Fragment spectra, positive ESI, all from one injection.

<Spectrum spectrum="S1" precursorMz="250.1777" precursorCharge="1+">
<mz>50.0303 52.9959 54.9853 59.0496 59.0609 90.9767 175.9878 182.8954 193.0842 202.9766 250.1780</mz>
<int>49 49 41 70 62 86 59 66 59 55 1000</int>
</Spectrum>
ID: Best ion formula, uncertain: C13H25NNaO2+. Another ion of the same compound would help confirm this. tR 7.3 min.

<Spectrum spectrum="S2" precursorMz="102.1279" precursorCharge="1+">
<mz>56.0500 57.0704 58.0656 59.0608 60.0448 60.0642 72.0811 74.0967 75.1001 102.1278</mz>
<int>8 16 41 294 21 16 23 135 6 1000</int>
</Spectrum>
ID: The ion is C6H16N+. tR 7.1 min.

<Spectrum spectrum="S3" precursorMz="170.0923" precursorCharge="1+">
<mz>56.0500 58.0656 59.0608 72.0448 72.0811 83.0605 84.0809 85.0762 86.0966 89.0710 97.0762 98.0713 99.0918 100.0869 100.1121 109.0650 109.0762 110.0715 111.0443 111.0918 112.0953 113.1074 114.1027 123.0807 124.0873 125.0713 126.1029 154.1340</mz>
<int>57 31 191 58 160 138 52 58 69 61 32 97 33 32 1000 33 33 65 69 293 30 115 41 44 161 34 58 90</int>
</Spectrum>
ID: Likely formula C7H11N3O2 ([M+H]+, ion C7H12N3O2+). Some main peaks are unassigned, so the spectrum may be mixed. tR 7.4 min.

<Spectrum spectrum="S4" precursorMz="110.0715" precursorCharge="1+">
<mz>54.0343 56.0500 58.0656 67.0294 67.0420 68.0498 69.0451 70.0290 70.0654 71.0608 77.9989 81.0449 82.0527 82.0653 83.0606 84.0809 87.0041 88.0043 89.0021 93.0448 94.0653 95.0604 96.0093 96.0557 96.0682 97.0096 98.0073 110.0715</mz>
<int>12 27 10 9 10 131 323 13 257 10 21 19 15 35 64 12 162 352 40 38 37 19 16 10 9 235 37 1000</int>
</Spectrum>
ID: The ion is C5H8N3+. This scan alone may not settle the call. tR 7.1 min.

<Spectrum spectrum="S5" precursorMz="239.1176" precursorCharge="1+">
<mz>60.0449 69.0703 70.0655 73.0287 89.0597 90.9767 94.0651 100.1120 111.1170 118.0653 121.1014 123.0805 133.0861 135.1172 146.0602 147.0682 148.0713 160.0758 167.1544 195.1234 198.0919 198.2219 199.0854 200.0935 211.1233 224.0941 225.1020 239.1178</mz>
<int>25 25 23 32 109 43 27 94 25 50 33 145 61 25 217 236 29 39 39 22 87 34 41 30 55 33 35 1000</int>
<annotation>"C2H6NO+" "C5H9+" "C4H8N+" "" "" "" "C6H8N+" "" "" "C8H8N+" "" "C8H11O+" "" "" "C9H8NO+" "C9H9NO+•" "" "C10H10NO+" "" "" "C13H12NO+" "" "" "" "C14H15N2+" "C14H12N2O+•" "C14H13N2O+" "C15H15N2O+ precursor"</annotation>
</Spectrum>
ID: Best ion formula, uncertain: C15H15N2O+. This scan alone may not settle the call. tR 7.4 min.

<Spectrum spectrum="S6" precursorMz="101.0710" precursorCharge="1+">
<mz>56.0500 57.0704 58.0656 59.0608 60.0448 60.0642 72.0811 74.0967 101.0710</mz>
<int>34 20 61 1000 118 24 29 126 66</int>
<annotation>"" "" "C3H8N+" "C2H7N2+" "C2H6NO+" "" "" "" "C4H9N2O+ precursor"</annotation>
</Spectrum>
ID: Likely formula C4H8N2O ([M+H]+, ion C4H9N2O+). tR 7.4 min.

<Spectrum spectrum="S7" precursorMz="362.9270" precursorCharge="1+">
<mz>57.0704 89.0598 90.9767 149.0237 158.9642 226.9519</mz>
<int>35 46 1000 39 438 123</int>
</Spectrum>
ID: Likely salt cluster ion: C5H5O10Na6+. tR 7.3 min.

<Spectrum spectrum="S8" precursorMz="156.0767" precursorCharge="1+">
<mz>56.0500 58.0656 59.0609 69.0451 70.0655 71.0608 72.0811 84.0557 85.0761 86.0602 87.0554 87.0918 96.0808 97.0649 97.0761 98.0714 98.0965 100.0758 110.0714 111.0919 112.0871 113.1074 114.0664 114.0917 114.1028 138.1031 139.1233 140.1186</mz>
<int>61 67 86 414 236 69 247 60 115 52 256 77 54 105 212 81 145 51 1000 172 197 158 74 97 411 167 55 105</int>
<annotation>"C3H6N+" "C3H8N+" "C2H7N2+" "C3H5N2+" "C4H8N+" "C3H7N2+" "C4H10N+" "C3H6N3+" "C4H9N2+" "C4H8NO+" "C3H7N2O+" "" "" "" "C5H9N2+" "C4H8N3+" "" "C5H10NO+" "C5H8N3+" "" "C5H10N3+" "" "C4H8N3O+" "" "" "" "" ""</annotation>
</Spectrum>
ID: [M+H]+ of C6H9N3O2; best candidate, uncertain: histidine, NC(Cc1c[nH]cn1)C(=O)O. tR 7.5 min.
Possible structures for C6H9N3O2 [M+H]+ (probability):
- histidine, NC(Cc1c[nH]cn1)C(=O)O 0.62
- other 0.38

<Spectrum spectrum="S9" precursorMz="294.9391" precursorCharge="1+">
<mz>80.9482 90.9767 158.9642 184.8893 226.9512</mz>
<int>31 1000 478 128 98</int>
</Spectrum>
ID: Likely inorganic or metal-containing ion. tR 7.1 min.

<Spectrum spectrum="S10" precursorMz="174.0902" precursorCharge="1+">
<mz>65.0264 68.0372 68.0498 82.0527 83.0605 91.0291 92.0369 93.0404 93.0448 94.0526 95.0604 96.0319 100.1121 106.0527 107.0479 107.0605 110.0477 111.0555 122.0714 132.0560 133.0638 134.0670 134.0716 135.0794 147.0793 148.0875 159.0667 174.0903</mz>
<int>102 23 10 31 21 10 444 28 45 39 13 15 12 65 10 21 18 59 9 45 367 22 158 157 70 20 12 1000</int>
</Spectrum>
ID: Precursor loses HCN to 147.0793. Low-mass fragments fit 134.0716 C7H8N3+, 132.0560 C7H6N3+. tR 7.5 min.

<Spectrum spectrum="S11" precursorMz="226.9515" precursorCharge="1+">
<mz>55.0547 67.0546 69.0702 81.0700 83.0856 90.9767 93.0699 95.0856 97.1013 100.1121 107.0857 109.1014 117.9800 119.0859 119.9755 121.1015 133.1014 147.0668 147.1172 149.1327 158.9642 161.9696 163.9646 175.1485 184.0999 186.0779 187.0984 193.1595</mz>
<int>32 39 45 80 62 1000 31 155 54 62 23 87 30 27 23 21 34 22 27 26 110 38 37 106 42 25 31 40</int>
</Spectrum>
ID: Likely salt cluster ion: C3H3O6Na4+. tR 7.5 min.

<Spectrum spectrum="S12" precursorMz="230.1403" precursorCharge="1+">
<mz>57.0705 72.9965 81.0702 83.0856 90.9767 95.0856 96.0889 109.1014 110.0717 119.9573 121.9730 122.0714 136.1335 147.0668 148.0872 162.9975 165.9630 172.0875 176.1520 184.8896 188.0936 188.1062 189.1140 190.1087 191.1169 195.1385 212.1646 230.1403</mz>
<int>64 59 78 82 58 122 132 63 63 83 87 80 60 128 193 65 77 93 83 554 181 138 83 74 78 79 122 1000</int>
<annotation>"C4H9+" "" "C6H9+" "C6H11+" "" "C7H11+" "" "C8H13+" "C5H8N3+" "" "" "C6H8N3+" "" "C7H7N4+" "C8H10N3+" "" "" "C10H10N3+" "" "" "C9H10N5+" "C10H12N4+•" "C10H13N4+" "C9H12N5+" "C9H13N5+•" "" "" "C12H16N5+ precursor"</annotation>
</Spectrum>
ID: Best ion formula, uncertain: C12H16N5+. Another ion of the same compound would help confirm this. tR 7.3 min.

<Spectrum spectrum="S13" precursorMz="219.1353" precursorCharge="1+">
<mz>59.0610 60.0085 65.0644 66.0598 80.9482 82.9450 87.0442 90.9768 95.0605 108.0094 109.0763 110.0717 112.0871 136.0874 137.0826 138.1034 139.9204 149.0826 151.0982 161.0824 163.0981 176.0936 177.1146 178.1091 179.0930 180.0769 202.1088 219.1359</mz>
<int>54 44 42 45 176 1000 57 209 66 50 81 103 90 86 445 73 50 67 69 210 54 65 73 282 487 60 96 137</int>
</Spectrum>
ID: The ion is C10H15N6+. This scan alone may not settle the call. Some main peaks are unassigned, so the spectrum may be mixed. tR 7.4 min.

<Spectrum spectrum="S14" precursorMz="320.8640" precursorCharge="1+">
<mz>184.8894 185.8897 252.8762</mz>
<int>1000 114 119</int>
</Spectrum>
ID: Likely inorganic or metal-containing ion. tR 7.1 min.

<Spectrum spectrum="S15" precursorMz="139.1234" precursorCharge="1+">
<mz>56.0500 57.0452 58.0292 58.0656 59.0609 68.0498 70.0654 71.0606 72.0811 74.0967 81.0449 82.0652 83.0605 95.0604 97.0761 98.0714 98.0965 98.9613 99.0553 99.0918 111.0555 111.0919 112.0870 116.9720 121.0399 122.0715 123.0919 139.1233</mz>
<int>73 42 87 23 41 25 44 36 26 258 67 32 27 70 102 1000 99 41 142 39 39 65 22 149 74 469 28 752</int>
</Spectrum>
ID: Best ion formula, uncertain: C8H15N2+. This spectrum alone may not be enough to confirm it. Some main peaks are unassigned, so the spectrum may be mixed. tR 7.1 min.

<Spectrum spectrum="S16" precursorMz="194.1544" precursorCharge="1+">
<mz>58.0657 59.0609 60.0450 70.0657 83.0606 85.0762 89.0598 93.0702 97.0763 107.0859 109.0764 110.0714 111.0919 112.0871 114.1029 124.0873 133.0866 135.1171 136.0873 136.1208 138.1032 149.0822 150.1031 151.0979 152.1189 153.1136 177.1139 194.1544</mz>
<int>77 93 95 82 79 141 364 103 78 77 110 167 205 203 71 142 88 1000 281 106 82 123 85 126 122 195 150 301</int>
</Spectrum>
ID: Best ion formula, uncertain: C12H20NO+. This spectrum alone may not be enough to confirm it. tR 7.5 min.

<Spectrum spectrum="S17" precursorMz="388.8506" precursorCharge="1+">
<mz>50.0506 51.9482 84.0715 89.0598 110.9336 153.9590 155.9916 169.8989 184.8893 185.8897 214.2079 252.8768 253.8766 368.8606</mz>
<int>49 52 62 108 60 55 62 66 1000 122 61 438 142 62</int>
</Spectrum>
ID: Likely inorganic or metal-containing ion. This scan alone may not settle the call. tR 7.2 min.

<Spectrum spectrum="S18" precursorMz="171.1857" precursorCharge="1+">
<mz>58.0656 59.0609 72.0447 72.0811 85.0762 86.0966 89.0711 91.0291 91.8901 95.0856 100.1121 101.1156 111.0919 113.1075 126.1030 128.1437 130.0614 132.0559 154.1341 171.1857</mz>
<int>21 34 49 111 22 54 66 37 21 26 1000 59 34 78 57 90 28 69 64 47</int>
<annotation>"" "" "" "C4H10N+" "" "C5H12N+" "" "" "" "" "C6H14N+" "" "" "C6H13N2+" "" "C8H18N+" "" "" "" "C10H23N2+ precursor"</annotation>
</Spectrum>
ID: Likely formula C10H22N2 ([M+H]+, ion C10H23N2+). tR 7.3 min.

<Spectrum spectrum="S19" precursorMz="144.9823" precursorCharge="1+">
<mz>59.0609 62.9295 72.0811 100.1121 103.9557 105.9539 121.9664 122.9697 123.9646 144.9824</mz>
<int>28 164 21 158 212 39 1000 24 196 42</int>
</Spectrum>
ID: Likely inorganic or metal-containing ion. tR 7.4 min.

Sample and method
Species: Mus musculus
MS platform: Q Exactive
Treatment: mono-colonized with Prevotella buccae
Material: feces
Study: Mono-Colonized GF Reporter Mice
